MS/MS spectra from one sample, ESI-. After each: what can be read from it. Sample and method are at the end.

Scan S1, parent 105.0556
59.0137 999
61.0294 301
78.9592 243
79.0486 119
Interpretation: [M-H]- of C4H10O3; a weak lead is Diethylene glycol, OCCOCCO or something close to it. Class: Organooxygen compounds. Estimated probability 0.51. Retention time: 1.4 min. CE 40.
Possible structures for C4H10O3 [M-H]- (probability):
  Diethylene glycol, OCCOCCO, p=46%
  something else, p=54%
Peaks:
  m/z 59.0137 C2H3O2- (C2H6O lost)
  m/z 61.0294 C2H5O2- (C2H4O lost)

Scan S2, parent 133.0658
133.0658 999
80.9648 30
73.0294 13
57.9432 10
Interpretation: Ion formula probably C9H9O-. Retention time: 1.4 min. CE 40.

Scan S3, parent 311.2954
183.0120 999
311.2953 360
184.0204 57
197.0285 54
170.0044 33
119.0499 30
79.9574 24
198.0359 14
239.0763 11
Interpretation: Ion formula probably C20H39O2-. The spectrum may be mixed. Retention time: 1.4 min. CE 40.

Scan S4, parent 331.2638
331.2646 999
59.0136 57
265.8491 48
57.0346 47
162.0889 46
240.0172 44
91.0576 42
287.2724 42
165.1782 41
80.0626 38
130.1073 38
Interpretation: Ion C22H35O2-, likely [M-H]- of C22H36O2; structure open. Retention time: 1.4 min. CE 40.

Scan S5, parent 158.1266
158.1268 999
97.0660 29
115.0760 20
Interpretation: Ion C9H17O2-, likely [M-H]- of C9H18O2; structure open. What was isolated is the M+1 isotope of that ion. Estimated probability 0.75. Retention time: 1.3 min. CE 40.

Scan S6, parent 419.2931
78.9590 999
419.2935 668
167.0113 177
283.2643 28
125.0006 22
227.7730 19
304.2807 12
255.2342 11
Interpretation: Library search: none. Candidate ion formulas, none certain: C22H44O5P-, score 0.56. If right, neutral C22H45O5P, [M-H]-. Assuming C22H44O5P-: peaks explained: 167.0113 C4H8O5P-, 78.9590 O3P-. Retention time: 1.4 min. CE 40.

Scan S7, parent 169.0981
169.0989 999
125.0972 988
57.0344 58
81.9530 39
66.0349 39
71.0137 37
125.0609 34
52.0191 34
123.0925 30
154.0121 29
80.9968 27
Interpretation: Composition C8H13N2O2-; not identified further. Retention time: 1.3 min. CE 40.

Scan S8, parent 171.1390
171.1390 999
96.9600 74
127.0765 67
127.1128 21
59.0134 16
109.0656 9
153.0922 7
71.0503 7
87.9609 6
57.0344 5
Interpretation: Ion C10H19O2-, likely [M-H]- of C10H20O2; structure open. Estimated probability 0.98. Retention time: 1.4 min. CE 40.
Peaks:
  m/z 57.0344 C3H5O-
  m/z 59.0134 C2H3O2-
  m/z 71.0503 C4H7O-
  m/z 109.0656 C7H9O- (C3H10O lost)
  m/z 127.0765 C7H11O2- (C3H8 lost)
  m/z 127.1128 C8H15O- (C2H4O lost)
  m/z 171.1390 C10H19O2- (precursor)

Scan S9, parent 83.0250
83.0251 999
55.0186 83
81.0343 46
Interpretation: Ion C3H3N2O-, likely [M-H]- of C3H4N2O; structure open. Retention time: 1.4 min. CE 40.

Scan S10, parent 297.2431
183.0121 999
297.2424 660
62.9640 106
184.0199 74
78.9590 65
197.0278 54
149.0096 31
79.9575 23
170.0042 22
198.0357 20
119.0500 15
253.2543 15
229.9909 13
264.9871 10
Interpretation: Ion C18H33O3-, likely [M-H]- of C18H34O3; structure open. The spectrum may be mixed. Retention time: 1.4 min. CE 40.

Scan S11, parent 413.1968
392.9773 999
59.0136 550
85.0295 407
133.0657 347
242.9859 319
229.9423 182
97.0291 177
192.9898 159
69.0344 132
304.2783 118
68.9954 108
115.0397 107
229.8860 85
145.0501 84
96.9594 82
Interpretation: Ion formula probably C24H29O6-. Some main peaks are unassigned, so the spectrum may be mixed. Retention time: 1.4 min. CE 40.

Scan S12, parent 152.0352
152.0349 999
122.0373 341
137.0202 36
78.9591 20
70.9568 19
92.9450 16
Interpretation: Ion C7H6NO3-, likely [M-H]- of C7H7NO3; structure open. Retention time: 1.3 min. CE 40.

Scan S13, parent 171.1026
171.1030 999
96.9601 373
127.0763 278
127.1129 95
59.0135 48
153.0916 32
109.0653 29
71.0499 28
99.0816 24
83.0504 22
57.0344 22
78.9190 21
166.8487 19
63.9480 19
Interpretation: Ion formula probably C9H15O3-. Estimated probability 0.90. The spectrum may be mixed. Retention time: 1.3 min. CE 40.
Peaks:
  m/z 57.0344 C3H5O-
  m/z 59.0135 C2H3O2-
  m/z 71.0499 C4H7O-
  m/z 83.0504 C5H7O- (C4H8O2 lost)
  m/z 99.0816 C6H11O- (C3H4O2 lost)
  m/z 109.0653 C7H9O- (C2H6O2 lost)
  m/z 127.0763 C7H11O2- (C2H4O lost)
  m/z 127.1129 C8H15O- (CO2 lost)
  m/z 153.0916 C9H13O2- (H2O lost)
  m/z 171.1030 C9H15O3- (precursor)

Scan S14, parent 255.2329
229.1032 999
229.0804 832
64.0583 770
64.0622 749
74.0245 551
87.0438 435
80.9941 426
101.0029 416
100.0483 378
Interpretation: Ion formula probably C16H31O2-. Possibly formed in the source. Some main peaks are unassigned, so the spectrum may be mixed. Retention time: 1.3 min. CE 40.

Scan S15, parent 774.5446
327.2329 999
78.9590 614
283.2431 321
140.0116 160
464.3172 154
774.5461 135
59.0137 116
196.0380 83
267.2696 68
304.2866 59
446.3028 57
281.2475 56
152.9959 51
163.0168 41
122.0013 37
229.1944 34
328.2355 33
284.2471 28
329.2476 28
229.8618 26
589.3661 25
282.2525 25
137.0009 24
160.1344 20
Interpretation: Tentatively the lipid PE O-40:7 (C45H78NO7P, [M-H]-). Estimated probability 0.58. Retention time: 1.3 min. CE 40.
Peaks:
  m/z 59.0137 C2H3O2-
  m/z 78.9590 O3P-
  m/z 140.0116 C2H7NO4P-
  m/z 152.9959 C3H6O5P-
  m/z 163.0168 C5H8O4P-
  m/z 196.0380 C5H11NO5P-
  m/z 267.2696 C18H35O-
  m/z 281.2475 C18H33O2-
  m/z 283.2431 C21H31-
  m/z 327.2329 C22H31O2-
  m/z 446.3028 C23H45NO5P-
  m/z 464.3172 C30H42NO3-
  m/z 774.5461 C45H77NO7P- (precursor)

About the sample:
Instrument: Thermo Q Exactive HF-X Orbitrap
Run type: pooled QC
Method: data-dependent MS/MS, negative mode
Sample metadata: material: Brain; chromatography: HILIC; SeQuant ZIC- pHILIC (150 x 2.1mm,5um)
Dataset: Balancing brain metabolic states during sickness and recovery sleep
